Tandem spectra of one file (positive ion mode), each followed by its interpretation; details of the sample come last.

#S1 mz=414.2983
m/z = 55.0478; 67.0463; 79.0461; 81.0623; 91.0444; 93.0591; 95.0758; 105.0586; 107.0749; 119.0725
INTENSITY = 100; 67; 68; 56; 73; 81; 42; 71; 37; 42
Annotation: The ion is C26H40NO3+. This scan alone may not settle the call. Much of the strong signal is not assigned to this ion. RT 1.9 min.

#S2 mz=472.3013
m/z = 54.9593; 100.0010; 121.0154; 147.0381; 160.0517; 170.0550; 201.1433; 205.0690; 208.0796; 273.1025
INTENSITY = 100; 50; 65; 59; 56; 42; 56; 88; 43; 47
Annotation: Ion formula probably C23H42N3O7+. Another ion of the same compound would help confirm this. RT 2.0 min.
Peaks:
  100.0010 C3H2NO3+
  147.0381 C4H7N2O4+
  170.0550 C6H8N3O3+
  205.0690 C8H13O6+
  208.0796 C7H14NO6+

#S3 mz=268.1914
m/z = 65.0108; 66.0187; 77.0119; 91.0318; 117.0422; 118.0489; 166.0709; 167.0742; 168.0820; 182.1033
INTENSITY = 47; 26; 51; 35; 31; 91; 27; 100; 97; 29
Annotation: Fragments with one fitting formula: 118.0489 C4H8NO3+. Formula: undetermined. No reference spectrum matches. RT 2.0 min.

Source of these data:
Organism or sample type: Antarctic bacteria
MS platform: Agilent QTOF
Medium: CGA
Treatment: sodium nitroprusside (SNP)
Title: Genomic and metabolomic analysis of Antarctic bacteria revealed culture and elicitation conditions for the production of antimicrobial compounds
